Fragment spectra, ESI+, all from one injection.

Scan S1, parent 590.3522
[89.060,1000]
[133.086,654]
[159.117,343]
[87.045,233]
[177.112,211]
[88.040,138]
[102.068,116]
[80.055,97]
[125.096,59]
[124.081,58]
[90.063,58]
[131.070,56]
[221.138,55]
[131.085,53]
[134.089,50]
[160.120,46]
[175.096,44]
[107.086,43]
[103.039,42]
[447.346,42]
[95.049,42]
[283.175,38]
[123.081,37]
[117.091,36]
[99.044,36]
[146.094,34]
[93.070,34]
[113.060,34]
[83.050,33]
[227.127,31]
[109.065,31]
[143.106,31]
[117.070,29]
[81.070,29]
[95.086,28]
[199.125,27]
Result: Candidate ion formulas, none certain: C29H52NO11+ (score 0.68, explains 83%). Assuming C29H52NO11+: assigned ions: 447.346 C28H47O4+, 221.138 C10H21O5+, 175.096 C8H15O4+, 159.117 C12H15+, 131.085 C10H11+, 131.070 C6H11O3+, 125.096 C8H13O+, 107.086 C8H11+, 103.039 C4H7O3+, 95.049 C6H7O+, 89.060 C4H9O2+, 87.045 C4H7O2+. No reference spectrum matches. tR 3.9 min.

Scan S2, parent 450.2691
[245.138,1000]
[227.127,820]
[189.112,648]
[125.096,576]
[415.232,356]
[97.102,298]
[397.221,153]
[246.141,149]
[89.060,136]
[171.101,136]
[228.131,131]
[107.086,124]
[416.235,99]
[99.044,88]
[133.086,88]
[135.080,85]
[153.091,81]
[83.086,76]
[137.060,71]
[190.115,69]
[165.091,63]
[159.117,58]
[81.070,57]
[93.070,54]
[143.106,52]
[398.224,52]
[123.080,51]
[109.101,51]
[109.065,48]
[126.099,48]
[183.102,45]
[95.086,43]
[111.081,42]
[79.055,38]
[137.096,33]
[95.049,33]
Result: Best ion formula, uncertain: C21H40NO9+. tR 4.0 min.
Peak formulas, by exact mass: 415.232 C21H35O8+ (loss of H2O + NH3); 397.221 C21H33O7+ (loss of 2 H2O + NH3); 245.138 C12H21O5+; 227.127 C12H19O4+; 189.112 C9H17O4+; 183.102 C10H15O3+; 171.101 C9H15O3+; 165.091 C10H13O2+; 159.117 C12H15+; 153.091 C9H13O2+; 143.106 C8H15O2+; 137.060 C8H9O2+; 135.080 C9H11O+; 125.096 C8H13O+; 123.080 C8H11O+; 111.081 C7H11O+; 109.101 C8H13+; 109.065 C7H9O+; 107.086 C8H11+; 99.044 C5H7O2+; 97.102 C7H13+; 95.086 C7H11+; 93.070 C7H9+; 89.060 C4H9O2+; 83.086 C6H11+; 81.070 C6H9+

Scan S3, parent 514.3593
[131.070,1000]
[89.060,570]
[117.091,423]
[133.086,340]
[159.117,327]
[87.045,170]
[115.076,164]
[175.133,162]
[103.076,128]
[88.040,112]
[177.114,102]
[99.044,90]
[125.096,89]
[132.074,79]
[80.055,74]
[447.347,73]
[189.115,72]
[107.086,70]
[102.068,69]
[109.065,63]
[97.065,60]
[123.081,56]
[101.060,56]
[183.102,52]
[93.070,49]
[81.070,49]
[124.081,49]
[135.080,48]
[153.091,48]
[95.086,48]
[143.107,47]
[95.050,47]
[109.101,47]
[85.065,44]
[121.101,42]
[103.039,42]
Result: Fragments with one fitting formula: 159.117 C12H15+, 131.070 C6H11O3+, 125.096 C8H13O+, 123.081 C8H11O+, 117.091 C6H13O2+, 115.076 C6H11O2+, 109.065 C7H9O+, 107.086 C8H11+, 103.076 C5H11O2+, 101.060 C5H9O2+, 99.044 C5H7O2+, 97.065 C6H9O+, 89.060 C4H9O2+, 88.040 C3H6NO2+, 87.045 C4H7O2+. Possible markers: 89.060 (polyethylene glycol unit). Candidate ion formulas, none certain: C24H52NO10+ (score 0.18, explains 90%). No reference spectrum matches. tR 4.0 min.

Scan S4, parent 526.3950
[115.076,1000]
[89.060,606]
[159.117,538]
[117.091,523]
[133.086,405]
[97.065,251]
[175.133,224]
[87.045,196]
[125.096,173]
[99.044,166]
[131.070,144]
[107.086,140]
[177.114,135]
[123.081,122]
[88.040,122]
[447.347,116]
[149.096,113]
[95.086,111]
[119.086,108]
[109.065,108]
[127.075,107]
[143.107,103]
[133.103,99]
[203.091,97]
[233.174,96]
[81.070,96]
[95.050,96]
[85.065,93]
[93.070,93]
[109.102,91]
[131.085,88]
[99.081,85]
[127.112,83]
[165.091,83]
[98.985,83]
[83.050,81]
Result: Best ion formula, uncertain: C26H56NO9+. The call may need more than this one scan. tR 4.1 min.
Peak formulas, by exact mass: 233.174 C12H25O4+; 203.091 C9H15O5+; 175.133 C9H19O3+; 165.091 C10H13O2+; 159.117 C12H15+; 149.096 C10H13O+; 143.107 C8H15O2+; 131.085 C10H11+; 131.070 C6H11O3+; 127.112 C8H15O+; 127.075 C7H11O2+; 125.096 C8H13O+; 123.081 C8H11O+; 119.086 C9H11+; 117.091 C6H13O2+; 115.076 C6H11O2+; 109.102 C8H13+; 109.065 C7H9O+; 107.086 C8H11+; 99.081 C6H11O+; 99.044 C5H7O2+; 97.065 C6H9O+; 95.086 C7H11+; 95.050 C6H7O+; 93.070 C7H9+; 89.060 C4H9O2+; 87.045 C4H7O2+; 85.065 C5H9O+; 83.050 C5H7O+; 81.070 C6H9+
Structure candidates for C26H52O9 [M+NH4]+, most likely first: CCCCCCCCCCCC(=O)OCCOCCOCCOCCOCCOCCOCCO 35%; none of these 65%

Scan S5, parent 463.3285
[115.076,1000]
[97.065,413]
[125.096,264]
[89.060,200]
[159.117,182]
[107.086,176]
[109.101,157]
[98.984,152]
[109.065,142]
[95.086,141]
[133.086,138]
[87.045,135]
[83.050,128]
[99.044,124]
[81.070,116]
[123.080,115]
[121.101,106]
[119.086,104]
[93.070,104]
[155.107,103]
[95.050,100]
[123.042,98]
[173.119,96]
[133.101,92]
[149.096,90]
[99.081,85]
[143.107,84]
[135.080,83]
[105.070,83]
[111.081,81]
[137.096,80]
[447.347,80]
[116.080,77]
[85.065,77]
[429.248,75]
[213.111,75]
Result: Fragments with one fitting formula: 159.117 C12H15+, 155.107 C9H15O2+, 149.096 C10H13O+, 143.107 C8H15O2+, 137.096 C9H13O+, 135.080 C9H11O+, 125.096 C8H13O+, 123.080 C8H11O+, 121.101 C9H13+, 119.086 C9H11+, 115.076 C6H11O2+, 111.081 C7H11O+, 109.101 C8H13+, 109.065 C7H9O+, 107.086 C8H11+, 105.070 C8H9+, 99.081 C6H11O+, 99.044 C5H7O2+, 97.065 C6H9O+, 95.086 C7H11+, 95.050 C6H7O+, 93.070 C7H9+, 89.060 C4H9O2+, 87.045 C4H7O2+, 85.065 C5H9O+, 83.050 C5H7O+, 81.070 C6H9+. Possible markers: 89.060 (polyethylene glycol unit). No confident formula. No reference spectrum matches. tR 4.1 min.

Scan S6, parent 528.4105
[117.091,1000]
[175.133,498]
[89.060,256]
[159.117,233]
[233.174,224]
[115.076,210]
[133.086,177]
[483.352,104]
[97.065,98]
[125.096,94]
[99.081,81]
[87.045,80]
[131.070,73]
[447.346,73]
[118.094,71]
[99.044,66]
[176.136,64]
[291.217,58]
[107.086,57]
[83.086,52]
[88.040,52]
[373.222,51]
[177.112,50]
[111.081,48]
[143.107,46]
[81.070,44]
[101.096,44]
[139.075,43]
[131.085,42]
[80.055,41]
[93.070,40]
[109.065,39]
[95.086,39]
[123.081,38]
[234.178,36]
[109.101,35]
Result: Ion C26H58NO9+, likely [M+NH4]+ of C26H54O9; structure open. A better scan would help confirm this. tR 4.0 min.
Peak formulas, by exact mass: 483.352 C24H51O9+ (loss of C2H7N); 233.174 C12H25O4+; 175.133 C9H19O3+; 159.117 C12H15+; 143.107 C8H15O2+; 139.075 C8H11O2+; 131.085 C10H11+; 131.070 C6H11O3+; 125.096 C8H13O+; 117.091 C6H13O2+; 115.076 C6H11O2+; 111.081 C7H11O+; 107.086 C8H11+; 101.096 C6H13O+; 99.081 C6H11O+; 99.044 C5H7O2+; 97.065 C6H9O+; 89.060 C4H9O2+; 87.045 C4H7O2+; 83.086 C6H11+; 81.070 C6H9+
Structure candidates for C26H54O9 [M+NH4]+, most likely first: CCOCC(C)OCC(C)OCC(C)OCC(C)OCC(C)OCC(C)OCC(C)OCC(C)O 17%; CCOC(C)COC(C)COC(C)COC(C)COC(C)COC(C)COC(C)COC(C)CO 10%; none of these 73%

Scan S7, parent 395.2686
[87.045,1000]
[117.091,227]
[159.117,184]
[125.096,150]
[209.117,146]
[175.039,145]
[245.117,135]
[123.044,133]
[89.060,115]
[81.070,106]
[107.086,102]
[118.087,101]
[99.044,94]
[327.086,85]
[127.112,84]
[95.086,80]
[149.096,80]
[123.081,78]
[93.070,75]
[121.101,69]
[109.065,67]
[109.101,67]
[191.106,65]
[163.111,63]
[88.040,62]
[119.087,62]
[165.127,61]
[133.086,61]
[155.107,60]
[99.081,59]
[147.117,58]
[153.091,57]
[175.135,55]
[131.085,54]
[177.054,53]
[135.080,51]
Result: Fragments with one fitting formula: 159.117 C12H15+, 155.107 C9H15O2+, 149.096 C10H13O+, 147.117 C11H15+, 135.080 C9H11O+, 131.085 C10H11+, 127.112 C8H15O+, 125.096 C8H13O+, 123.081 C8H11O+, 123.044 C7H7O2+, 121.101 C9H13+, 118.087 C5H12NO2+, 117.091 C6H13O2+, 109.101 C8H13+, 109.065 C7H9O+, 107.086 C8H11+, 99.081 C6H11O+, 99.044 C5H7O2+, 95.086 C7H11+, 93.070 C7H9+, 89.060 C4H9O2+, 88.040 C3H6NO2+, 87.045 C4H7O2+, 81.070 C6H9+. Candidate ion formulas, none certain: C25H35N2O2+ (score 0.38, explains 81%). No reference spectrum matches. tR 3.9 min.

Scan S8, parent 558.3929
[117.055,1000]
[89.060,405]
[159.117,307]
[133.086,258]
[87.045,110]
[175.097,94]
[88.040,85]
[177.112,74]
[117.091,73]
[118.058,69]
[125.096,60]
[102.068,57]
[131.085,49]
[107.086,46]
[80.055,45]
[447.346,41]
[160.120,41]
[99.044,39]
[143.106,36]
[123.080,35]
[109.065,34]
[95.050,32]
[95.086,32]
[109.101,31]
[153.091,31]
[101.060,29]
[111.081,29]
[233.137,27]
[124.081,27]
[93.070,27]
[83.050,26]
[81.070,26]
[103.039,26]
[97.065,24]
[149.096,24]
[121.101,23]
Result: Fragments with one fitting formula: 159.117 C12H15+, 125.096 C8H13O+, 117.091 C6H13O2+, 117.055 C5H9O3+, 89.060 C4H9O2+, 88.040 C3H6NO2+, 87.045 C4H7O2+. Possible markers: 89.060 (polyethylene glycol unit). No confident formula. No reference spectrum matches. tR 4.1 min.

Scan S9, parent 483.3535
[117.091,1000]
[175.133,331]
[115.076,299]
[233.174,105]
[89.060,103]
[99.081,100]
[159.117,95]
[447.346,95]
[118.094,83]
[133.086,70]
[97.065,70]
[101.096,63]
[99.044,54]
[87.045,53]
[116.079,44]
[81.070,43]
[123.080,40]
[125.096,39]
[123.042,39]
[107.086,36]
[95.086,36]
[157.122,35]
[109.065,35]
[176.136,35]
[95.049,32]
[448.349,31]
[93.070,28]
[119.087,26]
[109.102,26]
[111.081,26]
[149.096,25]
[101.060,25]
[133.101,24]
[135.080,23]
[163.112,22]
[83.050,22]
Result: Likely PPG (8), CC(O)COC(C)COC(C)COC(C)COC(C)COC(C)COC(C)COC(C)CO or a close isomer (C24H50O9, [M+H]+). Likely class: Organooxygen compounds. tR 4.0 min.
Peak formulas, by exact mass: 233.174 C12H25O4+; 175.133 C9H19O3+; 159.117 C12H15+; 117.091 C6H13O2+; 115.076 C6H11O2+; 101.096 C6H13O+; 99.081 C6H11O+; 99.044 C5H7O2+; 97.065 C6H9O+; 89.060 C4H9O2+; 87.045 C4H7O2+; 81.070 C6H9+
Structure candidates for C24H50O9 [M+H]+, most likely first: PPG (8), CC(O)COC(C)COC(C)COC(C)COC(C)COC(C)COC(C)COC(C)CO 32%; CC(O)COC(C)COC(C)COC(C)COCC(C)OCC(C)OCC(C)OCC(C)O 6%; none of these 62%

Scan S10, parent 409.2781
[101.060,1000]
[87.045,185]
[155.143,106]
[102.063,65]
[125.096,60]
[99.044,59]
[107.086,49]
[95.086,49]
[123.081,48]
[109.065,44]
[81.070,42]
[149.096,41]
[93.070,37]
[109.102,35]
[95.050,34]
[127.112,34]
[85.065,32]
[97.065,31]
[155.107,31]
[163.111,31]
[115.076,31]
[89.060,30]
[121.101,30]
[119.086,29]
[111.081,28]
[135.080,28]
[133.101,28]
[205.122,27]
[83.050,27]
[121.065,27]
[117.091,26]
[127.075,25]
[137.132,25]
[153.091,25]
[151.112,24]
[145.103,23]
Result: Fragments with one fitting formula: 155.143 C10H19O+, 125.096 C8H13O+, 101.060 C5H9O2+, 99.044 C5H7O2+, 87.045 C4H7O2+. Candidate ion formulas, none certain: C20H41O8+ (score 0.49, explains 95%). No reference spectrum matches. tR 4.0 min.

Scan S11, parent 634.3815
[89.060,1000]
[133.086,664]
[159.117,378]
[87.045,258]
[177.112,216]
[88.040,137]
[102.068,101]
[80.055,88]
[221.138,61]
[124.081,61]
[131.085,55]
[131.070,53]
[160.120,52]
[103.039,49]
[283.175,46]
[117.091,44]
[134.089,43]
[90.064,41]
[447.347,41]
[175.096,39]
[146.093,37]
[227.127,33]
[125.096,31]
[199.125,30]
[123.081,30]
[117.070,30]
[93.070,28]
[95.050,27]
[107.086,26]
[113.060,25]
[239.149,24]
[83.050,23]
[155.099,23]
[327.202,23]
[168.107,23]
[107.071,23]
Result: Fragments with one fitting formula: 159.117 C12H15+, 131.085 C10H11+, 131.070 C6H11O3+, 89.060 C4H9O2+, 88.040 C3H6NO2+, 87.045 C4H7O2+. Possible markers: 89.060 (polyethylene glycol unit). Candidate ion formulas, none certain: C31H56NO12+ (score 0.09, explains 83%). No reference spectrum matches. tR 3.9 min.

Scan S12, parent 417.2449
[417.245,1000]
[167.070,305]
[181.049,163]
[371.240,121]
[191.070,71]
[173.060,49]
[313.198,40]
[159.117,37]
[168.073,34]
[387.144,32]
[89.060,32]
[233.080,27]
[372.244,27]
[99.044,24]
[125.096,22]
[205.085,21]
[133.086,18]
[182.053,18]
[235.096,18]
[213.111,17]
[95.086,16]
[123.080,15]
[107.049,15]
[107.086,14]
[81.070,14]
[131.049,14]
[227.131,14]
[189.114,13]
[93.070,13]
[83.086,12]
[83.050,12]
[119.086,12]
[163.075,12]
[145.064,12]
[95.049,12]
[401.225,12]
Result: Ion C19H38NaO8+, likely [M+Na]+ of C19H38O8; structure open. This ion alone may not settle the call. tR 3.9 min.
Peak formulas, by exact mass: 417.245 C19H38NaO8+ (precursor); 371.240 C18H36NaO6+ (loss of CH2O2); 313.198 C15H30NaO5+ (loss of C4H8O3); 213.111 C11H17O4+; 205.085 C12H13O3+; 191.070 C11H11O3+; 181.049 C9H9O4+; 173.060 C11H9O2+; 167.070 C9H11O3+; 159.117 C12H15+; 131.049 C9H7O+; 125.096 C8H13O+; 123.080 C8H11O+; 107.086 C8H11+; 107.049 C7H7O+; 99.044 C5H7O2+; 95.086 C7H11+; 93.070 C7H9+; 89.060 C4H9O2+; 83.086 C6H11+; 83.050 C5H7O+; 81.070 C6H9+

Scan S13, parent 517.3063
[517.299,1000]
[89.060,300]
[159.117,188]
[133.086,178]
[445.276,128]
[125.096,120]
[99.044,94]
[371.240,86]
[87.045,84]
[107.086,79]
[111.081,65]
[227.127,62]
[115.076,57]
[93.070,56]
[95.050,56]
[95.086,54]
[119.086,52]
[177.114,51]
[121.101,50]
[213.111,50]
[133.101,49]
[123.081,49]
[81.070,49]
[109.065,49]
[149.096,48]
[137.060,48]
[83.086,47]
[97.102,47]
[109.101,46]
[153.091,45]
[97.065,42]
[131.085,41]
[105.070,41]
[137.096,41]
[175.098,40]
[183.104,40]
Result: Fragments with one fitting formula: 159.117 C12H15+, 131.085 C10H11+, 125.096 C8H13O+, 123.081 C8H11O+, 121.101 C9H13+, 119.086 C9H11+, 115.076 C6H11O2+, 111.081 C7H11O+, 109.101 C8H13+, 109.065 C7H9O+, 107.086 C8H11+, 105.070 C8H9+, 99.044 C5H7O2+, 97.102 C7H13+, 97.065 C6H9O+, 95.086 C7H11+, 95.050 C6H7O+, 93.070 C7H9+, 89.060 C4H9O2+, 87.045 C4H7O2+, 83.086 C6H11+, 81.070 C6H9+. Possible markers: 89.060 (polyethylene glycol unit). No confident formula. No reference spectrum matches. tR 4.1 min.

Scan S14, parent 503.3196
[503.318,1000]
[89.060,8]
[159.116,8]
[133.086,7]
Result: Ion C24H48NaO9+, likely [M+Na]+ of C24H48O9; structure open. This ion alone may not settle the call. tR 4.1 min.
Peak formulas, by exact mass: 503.318 C24H48NaO9+ (precursor); 159.116 C12H15+; 89.060 C4H9O2+

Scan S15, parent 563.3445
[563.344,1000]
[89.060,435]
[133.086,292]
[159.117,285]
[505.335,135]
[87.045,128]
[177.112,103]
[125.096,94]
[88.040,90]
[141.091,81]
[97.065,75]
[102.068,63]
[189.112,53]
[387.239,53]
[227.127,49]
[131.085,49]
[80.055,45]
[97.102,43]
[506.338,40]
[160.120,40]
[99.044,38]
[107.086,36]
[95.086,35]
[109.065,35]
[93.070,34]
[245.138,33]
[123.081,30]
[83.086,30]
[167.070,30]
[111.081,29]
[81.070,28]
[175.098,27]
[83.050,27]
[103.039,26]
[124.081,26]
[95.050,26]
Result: Fragments with one fitting formula: 159.117 C12H15+, 131.085 C10H11+, 125.096 C8H13O+, 123.081 C8H11O+, 111.081 C7H11O+, 109.065 C7H9O+, 107.086 C8H11+, 103.039 C4H7O3+, 99.044 C5H7O2+, 97.102 C7H13+, 97.065 C6H9O+, 95.086 C7H11+, 95.050 C6H7O+, 93.070 C7H9+, 89.060 C4H9O2+, 88.040 C3H6NO2+, 87.045 C4H7O2+, 83.086 C6H11+, 83.050 C5H7O+, 81.070 C6H9+. Possible markers: 89.060 (polyethylene glycol unit). No confident formula. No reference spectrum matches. tR 4.0 min.

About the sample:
Source given for the study: drinking fountain
Mass spectrometer: Q Exactive
Preparation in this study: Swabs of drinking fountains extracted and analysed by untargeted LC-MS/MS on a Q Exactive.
Setting: public drinking fountain
Material: drinking fountain swab
Title: Wide MS Course Human Habitat Group 5
